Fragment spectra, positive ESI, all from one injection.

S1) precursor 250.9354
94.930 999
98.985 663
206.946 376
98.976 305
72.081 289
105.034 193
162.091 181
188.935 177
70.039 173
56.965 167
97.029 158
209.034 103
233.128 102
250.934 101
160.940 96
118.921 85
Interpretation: Neutral losses: CO2 to 206.946. CE 27.5.

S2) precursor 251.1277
98.985 999
145.101 562 C11H13+
191.106 380 C12H15O2+
173.096 327 C12H13O+
236.083 315
105.070 302 C8H9+
109.065 273 C7H9O+
187.111 262 C13H15O+
93.070 239 C7H9+
91.055 224 C7H7+
99.044 221 C5H7O2+
131.085 220 C10H11+
137.059 207 C8H9O2+
205.122 183 C13H17O2+
233.117 183 C14H17O3+
159.117 169 C12H15+
135.080 168 C9H11O+
81.070 166 C6H9+
Interpretation: Composition C14H19O4+; not identified further. CE 27.5.

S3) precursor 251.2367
251.237 999 C17H31O+ (precursor)
98.985 973
69.071 848 C5H9+
81.071 755 C6H9+
95.086 699 C7H11+
67.055 643 C5H7+
83.086 631 C6H11+
121.101 605 C9H13+
55.055 589 C4H7+
135.117 491 C10H15+
97.102 438 C7H13+
233.226 420 C17H29+
93.070 405 C7H9+
79.055 308 C6H7+
109.101 264 C8H13+
107.086 260 C8H11+
57.071 250 C4H9+
97.065 229 C6H9O+
Interpretation: Composition C17H31O+; not identified further. CE 27.5.

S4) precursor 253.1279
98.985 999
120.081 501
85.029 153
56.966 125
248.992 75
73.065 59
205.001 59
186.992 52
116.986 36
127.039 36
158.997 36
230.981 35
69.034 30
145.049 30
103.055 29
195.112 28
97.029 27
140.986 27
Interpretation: By mass alone: 120.081 C8H10N+, 85.029 C4H5O2+, 73.065 C4H9O+. CE 27.5.

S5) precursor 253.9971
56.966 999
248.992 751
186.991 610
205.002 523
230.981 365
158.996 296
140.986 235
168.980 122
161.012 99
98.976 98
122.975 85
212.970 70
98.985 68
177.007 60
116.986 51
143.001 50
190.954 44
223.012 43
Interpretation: Likely calcium adduct ion: CaC8H8NO6+. CE 27.5.

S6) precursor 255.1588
135.117 999 C10H15+
67.055 918 C5H7+
93.070 883 C7H9+
79.055 828 C6H7+
57.034 579 C3H5O+
255.158 557 C14H23O4+ (precursor)
107.086 543 C8H11+
81.070 480 C6H9+
91.055 306 C7H7+
55.055 302 C4H7+
69.071 297 C5H9+
98.985 292
83.050 265 C5H7O+
97.065 263 C6H9O+
181.122 168 C11H17O2+
97.102 167 C7H13+
145.101 162 C11H13+
95.050 134 C6H7O+
Interpretation: Ion C14H23O4+, likely [M+H]+ of C14H22O4; structure open. CE 27.5.

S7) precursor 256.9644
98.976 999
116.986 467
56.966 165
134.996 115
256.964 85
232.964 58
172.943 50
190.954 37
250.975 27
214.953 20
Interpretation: Likely inorganic or metal-containing ion. CE 27.5.

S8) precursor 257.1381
137.060 999 C8H9O2+
133.065 503 C9H9O+
105.070 297 C8H9+
165.091 265 C10H13O2+
57.034 78 C3H5O+
119.086 65 C9H11+
91.055 52 C7H7+
79.055 47 C6H7+
122.036 44
183.101 41 C10H15O3+
81.034 36
137.095 36
175.075 34
163.075 33
103.054 30
257.138 27 C13H21O5+ (precursor)
75.045 24
98.976 23
Interpretation: Tentatively 2-[4-(3-Hydroxypropyl)-2-methoxyphenoxy]-1,3-propanediol, COc1cc(CCCO)ccc1OC(CO)CO (C13H20O5, [M+H]+). Likely class: Phenol ethers. CE 27.5.
Ranked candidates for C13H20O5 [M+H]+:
- 0.63 2-[4-(3-Hydroxypropyl)-2-methoxyphenoxy]-1,3-propanediol, COc1cc(CCCO)ccc1OC(CO)CO
- 0.37 something else

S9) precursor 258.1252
240.115 999 C13H19ClNO+
171.044 161 C8H10ClNO+•
136.076 155 C8H10NO+
176.143 141 C12H18N+
122.060 131 C7H8NO+
202.216 121
108.081 109 C7H10N+
258.126 104 C13H21ClNO2+ (precursor)
55.019 77 C3H3O+
106.065 68 C7H8N+
71.050 62 C4H7O+
212.120 52 C12H19ClN+
68.050 50 C4H6N+
70.066 46 C4H8N+
57.071 43 C4H9+
79.055 36
118.065 36
134.096 36
Interpretation: Ion C13H21ClNO2+, likely [M+H]+ of C13H20ClNO2; structure open. CE 27.5.

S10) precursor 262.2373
262.237 999 C14H32NO3+ (precursor)
132.102 220 C6H14NO2+
150.112 187 C6H16NO3+
70.066 167 C4H8N+
88.076 166 C4H10NO+
114.092 62 C6H12NO+
218.211 60 C12H28NO2+
57.071 59 C4H9+
71.086 47 C5H11+
106.087 19 C4H12NO2+
118.086 19 C5H12NO2+
58.066 14 C3H8N+
186.186 14 C11H24NO+
84.081 12 C5H10N+
102.092 12 C5H12NO+
200.200 11 C12H26NO+
86.097 7
219.078 7
Interpretation: Tentatively tris(2-hydroxyethyl)-octylazanium, CCCCCCCC[N+](CCO)(CCO)CCO (C14H32NO3, [M]+). Likely class: Organonitrogen compounds. CE 27.5.
Ranked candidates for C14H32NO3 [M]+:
- 0.68 tris(2-hydroxyethyl)-octylazanium, CCCCCCCC[N+](CCO)(CCO)CCO
- 0.32 something else

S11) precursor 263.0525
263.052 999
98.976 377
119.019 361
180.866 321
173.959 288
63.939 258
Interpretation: Likely inorganic or metal-containing ion. CE 27.5.

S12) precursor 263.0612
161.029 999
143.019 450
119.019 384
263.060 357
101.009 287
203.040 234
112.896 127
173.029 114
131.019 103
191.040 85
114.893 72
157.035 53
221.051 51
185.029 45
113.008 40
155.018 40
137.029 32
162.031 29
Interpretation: Neutral losses: C2H4O2 to 203.040, C5H8O4 to 131.019, C6H10O5 to 101.009. CE 27.5.

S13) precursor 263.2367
81.070 999 C6H9+
67.055 893 C5H7+
95.086 813 C7H11+
263.237 651 C18H31O+ (precursor)
109.101 393 C8H13+
245.226 251 C18H29+
93.070 229 C7H9+
79.055 215 C6H7+
69.071 193 C5H9+
123.117 181 C9H15+
91.055 173 C7H7+
55.055 167 C4H7+
104.992 157
121.101 144 C9H13+
107.086 140 C8H11+
133.101 140 C10H13+
119.086 120 C9H11+
83.086 119 C6H11+
Interpretation: Composition C18H31O+; not identified further. Likely class: Fatty Acyls. CE 27.5.

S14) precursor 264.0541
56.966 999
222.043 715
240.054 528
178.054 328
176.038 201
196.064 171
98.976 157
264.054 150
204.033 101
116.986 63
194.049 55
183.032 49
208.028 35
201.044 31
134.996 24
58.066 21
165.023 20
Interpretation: Likely calcium adduct ion: CaC11H14NO4+. CE 27.5.

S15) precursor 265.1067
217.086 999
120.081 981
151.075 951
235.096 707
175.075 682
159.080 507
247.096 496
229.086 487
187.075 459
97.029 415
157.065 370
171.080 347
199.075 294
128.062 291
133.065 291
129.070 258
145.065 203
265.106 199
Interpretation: Neutral losses: H2O to 247.096, CH2O to 235.096, 2 H2O to 229.086, C5H8O4 to 133.065. By mass alone: 129.070 C10H9+, 120.081 C8H10N+, 97.029 C5H5O2+. CE 27.5.

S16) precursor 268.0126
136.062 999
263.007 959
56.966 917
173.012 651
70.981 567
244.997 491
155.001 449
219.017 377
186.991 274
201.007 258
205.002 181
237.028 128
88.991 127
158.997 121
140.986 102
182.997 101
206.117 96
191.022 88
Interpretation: Likely metal adduct ion. CE 27.5.

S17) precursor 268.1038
136.062 999 C5H6N5+
268.103 57 C10H14N5O4+ (precursor)
Interpretation: Tentatively Adenosine, Nc1ncnc2c1ncn2C1OC(CO)C(O)C1O (C10H13N5O4, [M+H]+). CE 27.5.
Ranked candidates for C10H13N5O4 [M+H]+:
- 0.52 Adenosine, Nc1ncnc2c1ncn2C1OC(CO)C(O)C1O
- 0.04 2-(hydroxymethyl)-5-(2-imino-1H-purin-9-yl)oxolane-3,4-diol, N=c1nc2c(c[nH]1)ncn2C1OC(CO)C(O)C1O
- 0.03 2-(6-aminopurin-9-yl)-5-methoxyoxolane-3,4-diol, COC1OC(n2cnc3c(N)ncnc32)C(O)C1O
- 0.41 something else

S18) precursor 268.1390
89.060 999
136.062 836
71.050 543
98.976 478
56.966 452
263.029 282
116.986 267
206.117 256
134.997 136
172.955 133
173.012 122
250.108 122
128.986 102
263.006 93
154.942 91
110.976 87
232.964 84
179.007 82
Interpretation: Tentative composition C10H22NO7+. CE 27.5.

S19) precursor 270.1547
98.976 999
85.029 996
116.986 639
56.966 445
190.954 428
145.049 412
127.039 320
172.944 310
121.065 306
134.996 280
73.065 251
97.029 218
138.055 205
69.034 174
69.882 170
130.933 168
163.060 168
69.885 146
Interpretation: By mass alone: 97.029 C5H5O2+, 85.029 C4H5O2+, 73.065 C4H9O+, 69.034 C4H5O+. CE 27.5.

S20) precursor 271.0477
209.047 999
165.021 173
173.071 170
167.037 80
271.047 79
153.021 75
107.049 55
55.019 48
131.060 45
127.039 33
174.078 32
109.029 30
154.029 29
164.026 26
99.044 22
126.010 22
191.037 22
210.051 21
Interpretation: Tentative formulas, best first: C10H12N2O5P+ (score 0.28, explains 90%); C11H12ClN2O4+ (score 0.26, explains 90%). Neutral losses: H3PO4 to 173.071. By mass alone: 107.049 C7H7O+. CE 27.5.

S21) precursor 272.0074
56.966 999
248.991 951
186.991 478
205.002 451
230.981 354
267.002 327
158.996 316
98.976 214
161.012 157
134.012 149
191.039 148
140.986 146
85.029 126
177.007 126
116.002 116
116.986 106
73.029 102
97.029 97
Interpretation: By mass alone: 97.029 C5H5O2+, 85.029 C4H5O2+, 73.029 C3H5O2+. CE 27.5.

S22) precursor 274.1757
72.081 999 C4H10N+
143.118 580 C7H15N2O+
98.976 291
116.986 238
171.112 199 C8H15N2O2+
134.996 152
104.071 96 C4H10NO2+
115.087 75 C5H11N2O+
86.097 62 C5H12N+
56.966 61
55.055 56 C4H7+
129.102 35
256.964 34
143.081 32
70.066 27
203.139 27
119.069 26
132.102 24
Interpretation: Tentative composition C12H24N3O4+. CE 27.5.

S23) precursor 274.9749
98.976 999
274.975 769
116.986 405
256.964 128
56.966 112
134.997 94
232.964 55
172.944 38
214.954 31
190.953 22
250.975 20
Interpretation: Likely inorganic or metal-containing ion. CE 27.5.

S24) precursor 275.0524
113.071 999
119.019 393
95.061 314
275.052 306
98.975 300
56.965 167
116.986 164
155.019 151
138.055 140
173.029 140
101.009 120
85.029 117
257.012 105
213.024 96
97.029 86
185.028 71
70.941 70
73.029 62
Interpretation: By mass alone: 113.071 C5H9N2O+, 97.029 C5H5O2+, 95.061 C5H7N2+, 85.029 C4H5O2+, 73.029 C3H5O2+. CE 27.5.

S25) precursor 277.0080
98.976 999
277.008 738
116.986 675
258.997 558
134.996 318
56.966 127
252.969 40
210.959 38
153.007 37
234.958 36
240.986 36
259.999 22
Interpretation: Likely calcium adduct ion: CaC4H13O11+. CE 27.5.

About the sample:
Study organism: Aconitum carmichaelii
Mass spectrometer: Q Exactive
Study: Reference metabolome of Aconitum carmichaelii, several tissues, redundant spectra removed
